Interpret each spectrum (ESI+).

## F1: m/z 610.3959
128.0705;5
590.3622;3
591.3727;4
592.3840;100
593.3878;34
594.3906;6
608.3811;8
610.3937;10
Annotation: Tentative composition C33H56NO9+. Class: Steroids and steroid derivatives. tR 171 s.
Peak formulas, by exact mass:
128.0705 = C6H10NO2+
592.3840 = C33H54NO8+
610.3937 = precursor

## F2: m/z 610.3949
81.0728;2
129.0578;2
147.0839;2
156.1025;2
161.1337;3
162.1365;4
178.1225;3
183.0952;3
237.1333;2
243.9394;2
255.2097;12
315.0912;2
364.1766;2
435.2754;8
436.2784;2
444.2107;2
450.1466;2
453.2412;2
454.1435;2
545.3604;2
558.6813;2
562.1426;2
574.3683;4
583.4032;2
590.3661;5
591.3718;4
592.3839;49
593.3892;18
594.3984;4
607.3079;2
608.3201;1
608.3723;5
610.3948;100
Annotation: Ion C33H56NO9+, likely [M+H]+ of C33H55NO9; structure open. Class: Steroids and steroid derivatives. tR 169 s.
Candidates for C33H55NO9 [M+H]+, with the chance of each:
CC1C2C(CC3C4CCC5CC(OC6OC(CO)C(O)C(O)C6O)CCC5(C)C4CCC32C)OC12NCC(CO)CC2O (in silico): 0.18
not listed: 0.82
Peak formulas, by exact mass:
156.1025 = C8H14NO2+
178.1225 = C11H16NO+
255.2097 = C19H27+
435.2754 = C25H39O6+
592.3839 = C33H54NO8+
610.3948 = precursor

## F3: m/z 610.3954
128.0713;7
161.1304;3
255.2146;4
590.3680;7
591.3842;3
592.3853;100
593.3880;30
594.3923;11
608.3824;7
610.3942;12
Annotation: Tentative composition C33H56NO9+. Class: Steroids and steroid derivatives. tR 171 s.
Peak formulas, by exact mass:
128.0713 = C6H10NO2+
592.3853 = C33H54NO8+
610.3942 = precursor

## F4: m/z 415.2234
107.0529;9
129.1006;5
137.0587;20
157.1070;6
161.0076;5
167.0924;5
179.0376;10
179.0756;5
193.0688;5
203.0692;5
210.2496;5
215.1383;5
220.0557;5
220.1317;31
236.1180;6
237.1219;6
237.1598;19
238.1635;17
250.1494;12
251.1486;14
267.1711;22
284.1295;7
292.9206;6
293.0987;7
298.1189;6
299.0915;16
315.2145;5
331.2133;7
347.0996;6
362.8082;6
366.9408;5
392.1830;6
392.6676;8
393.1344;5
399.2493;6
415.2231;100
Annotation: The ion is C23H31N2O5+. A better scan would help confirm this. tR 184 s.

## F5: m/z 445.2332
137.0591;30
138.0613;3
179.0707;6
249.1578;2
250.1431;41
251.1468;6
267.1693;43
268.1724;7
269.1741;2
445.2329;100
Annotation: Tentatively JBIR-94, COc1cc(CCC(=O)NCCCCNC(=O)CCc2ccc(O)c(OC)c2)ccc1O (C24H32N2O6, [M+H]+). Class: Phenols. tR 186 s.
Candidates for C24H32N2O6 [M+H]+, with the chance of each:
JBIR-94, COc1cc(CCC(=O)NCCCCNC(=O)CCc2ccc(O)c(OC)c2)ccc1O: 0.67
not listed: 0.33
Peak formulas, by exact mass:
137.0591 = C8H9O2+
179.0707 = C10H11O3+
250.1431 = C14H20NO3+
267.1693 = C14H23N2O3+
445.2329 = precursor

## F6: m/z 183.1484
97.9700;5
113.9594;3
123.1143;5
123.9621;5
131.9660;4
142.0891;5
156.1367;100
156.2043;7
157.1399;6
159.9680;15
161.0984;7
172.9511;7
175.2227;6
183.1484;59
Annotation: The ion is C10H19N2O+. A better scan would help confirm this. Much of the strong signal is not assigned to this ion. tR 183 s.

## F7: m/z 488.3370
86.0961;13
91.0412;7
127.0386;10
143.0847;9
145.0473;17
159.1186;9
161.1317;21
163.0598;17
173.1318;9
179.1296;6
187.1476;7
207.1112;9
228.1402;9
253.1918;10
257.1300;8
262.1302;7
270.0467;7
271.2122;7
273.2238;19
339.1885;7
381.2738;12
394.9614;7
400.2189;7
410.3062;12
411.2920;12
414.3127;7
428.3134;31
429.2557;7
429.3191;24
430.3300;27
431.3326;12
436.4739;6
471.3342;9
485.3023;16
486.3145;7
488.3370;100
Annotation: Tentative composition C29H46NO5+. tR 188 s.

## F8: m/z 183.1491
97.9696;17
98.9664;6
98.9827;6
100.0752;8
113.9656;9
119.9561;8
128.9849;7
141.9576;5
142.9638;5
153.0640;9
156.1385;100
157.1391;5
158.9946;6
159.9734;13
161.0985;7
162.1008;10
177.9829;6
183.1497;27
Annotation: Ion C10H19N2O+, likely [M+H]+ of C10H18N2O; structure open. A better scan would help confirm this. tR 184 s.
Peak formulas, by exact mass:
100.0752 = C5H10NO+
156.1385 = C9H18NO+
183.1497 = precursor

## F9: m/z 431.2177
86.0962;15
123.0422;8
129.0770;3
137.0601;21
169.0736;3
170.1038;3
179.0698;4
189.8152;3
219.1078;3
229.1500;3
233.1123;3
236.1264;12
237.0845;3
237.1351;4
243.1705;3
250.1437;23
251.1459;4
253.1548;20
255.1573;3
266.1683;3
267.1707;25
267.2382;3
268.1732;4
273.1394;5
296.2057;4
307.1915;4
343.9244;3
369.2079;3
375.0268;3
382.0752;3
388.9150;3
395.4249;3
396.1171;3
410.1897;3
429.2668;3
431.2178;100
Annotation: Tentative composition C23H31N2O6+. tR 170 s.
Peak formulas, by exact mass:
86.0962 = C5H12N+
137.0601 = C8H9O2+
169.0736 = C8H11NO3+•
179.0698 = C10H11O3+
233.1123 = C9H17N2O5+
237.1351 = C13H19NO3+•
243.1705 = C12H23N2O3+
250.1437 = C14H20NO3+
253.1548 = C13H21N2O3+
267.1707 = C14H23N2O3+
307.1915 = C18H27O4+
431.2178 = precursor

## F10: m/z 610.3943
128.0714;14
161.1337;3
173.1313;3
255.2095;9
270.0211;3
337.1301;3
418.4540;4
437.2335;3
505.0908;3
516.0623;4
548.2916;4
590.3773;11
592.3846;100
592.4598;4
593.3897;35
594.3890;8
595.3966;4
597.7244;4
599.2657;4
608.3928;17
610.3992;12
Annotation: Tentative composition C33H56NO9+. A better scan would help confirm this. tR 172 s.
Peak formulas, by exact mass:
128.0714 = C6H10NO2+
592.3846 = C33H54NO8+

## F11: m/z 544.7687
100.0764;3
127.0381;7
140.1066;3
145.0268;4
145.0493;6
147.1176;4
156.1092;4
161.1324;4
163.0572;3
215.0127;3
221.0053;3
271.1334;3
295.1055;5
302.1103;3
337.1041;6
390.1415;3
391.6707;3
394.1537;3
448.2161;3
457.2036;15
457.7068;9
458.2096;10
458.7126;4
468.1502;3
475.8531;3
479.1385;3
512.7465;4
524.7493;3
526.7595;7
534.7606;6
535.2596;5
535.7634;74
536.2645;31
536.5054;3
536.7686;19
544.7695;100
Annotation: Low-mass fragments fit 161.1324 C12H17+, 147.1176 C11H15+. tR 169 s.

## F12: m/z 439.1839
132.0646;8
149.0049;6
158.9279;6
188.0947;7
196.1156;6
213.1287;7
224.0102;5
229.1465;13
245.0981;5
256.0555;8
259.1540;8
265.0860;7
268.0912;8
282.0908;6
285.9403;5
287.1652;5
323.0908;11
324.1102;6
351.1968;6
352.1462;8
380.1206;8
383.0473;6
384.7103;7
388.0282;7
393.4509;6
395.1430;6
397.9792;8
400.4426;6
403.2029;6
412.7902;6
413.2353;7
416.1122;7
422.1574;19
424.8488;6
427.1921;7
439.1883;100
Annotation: Tentative composition C24H27N2O6+. A better scan would help confirm this. tR 176 s.

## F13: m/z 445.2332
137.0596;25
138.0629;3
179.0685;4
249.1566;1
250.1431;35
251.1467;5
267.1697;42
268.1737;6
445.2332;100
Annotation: Tentatively JBIR-94, COc1cc(CCC(=O)NCCCCNC(=O)CCc2ccc(O)c(OC)c2)ccc1O (C24H32N2O6, [M+H]+). Class: Phenols. tR 187 s.
Candidates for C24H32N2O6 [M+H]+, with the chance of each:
JBIR-94, COc1cc(CCC(=O)NCCCCNC(=O)CCc2ccc(O)c(OC)c2)ccc1O: 0.67
not listed: 0.33
Peak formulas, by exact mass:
137.0596 = C8H9O2+
250.1431 = C14H20NO3+
267.1697 = C14H23N2O3+
445.2332 = precursor

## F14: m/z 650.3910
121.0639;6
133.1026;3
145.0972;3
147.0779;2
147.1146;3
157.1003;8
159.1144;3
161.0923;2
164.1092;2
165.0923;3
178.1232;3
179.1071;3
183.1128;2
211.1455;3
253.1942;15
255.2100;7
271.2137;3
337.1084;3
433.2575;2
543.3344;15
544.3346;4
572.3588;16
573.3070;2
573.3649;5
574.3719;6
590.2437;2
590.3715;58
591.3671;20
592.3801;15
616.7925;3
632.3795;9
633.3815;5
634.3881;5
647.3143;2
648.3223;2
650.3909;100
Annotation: Losses from the precursor: H2O to 632.3795, C2H4O2 to 590.3715. Low-mass fragments fit 145.0972 C6H13N2O2+. tR 187 s.

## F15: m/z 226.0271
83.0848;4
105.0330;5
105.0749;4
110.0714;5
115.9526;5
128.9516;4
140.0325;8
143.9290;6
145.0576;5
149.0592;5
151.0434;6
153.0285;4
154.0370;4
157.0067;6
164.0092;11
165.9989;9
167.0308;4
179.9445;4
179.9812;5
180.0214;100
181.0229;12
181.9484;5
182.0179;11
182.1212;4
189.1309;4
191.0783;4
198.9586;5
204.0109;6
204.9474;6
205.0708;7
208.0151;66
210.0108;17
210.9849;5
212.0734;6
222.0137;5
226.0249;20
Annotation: Tentative composition C10H9ClNO3+. tR 177 s.
Peak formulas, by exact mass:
105.0330 = C7H5O+
149.0592 = C9H9O2+
180.0214 = C9H7ClNO+
208.0151 = C10H7ClNO2+
226.0249 = precursor

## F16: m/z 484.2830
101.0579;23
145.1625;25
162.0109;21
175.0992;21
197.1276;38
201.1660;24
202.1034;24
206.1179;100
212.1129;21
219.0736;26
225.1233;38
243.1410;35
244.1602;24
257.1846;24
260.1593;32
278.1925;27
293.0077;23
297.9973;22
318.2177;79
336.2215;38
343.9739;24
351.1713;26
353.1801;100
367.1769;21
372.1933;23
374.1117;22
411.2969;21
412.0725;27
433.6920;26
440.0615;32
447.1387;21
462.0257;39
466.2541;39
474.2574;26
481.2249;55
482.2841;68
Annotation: Tentative composition C27H38N3O5+. A better scan would help confirm this. tR 185 s.

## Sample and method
Organism or sample type: Homo sapiens
Acquired on: impact
Study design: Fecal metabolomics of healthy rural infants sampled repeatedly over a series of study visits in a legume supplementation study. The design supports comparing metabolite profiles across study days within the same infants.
Sample: extract: ethanol-water (9:1); time: day 12; material: feces; clinical group: healthy; method: C18 reverse phase, ESI positive, Maxis Impact HD
Title: Malawi Legume Study
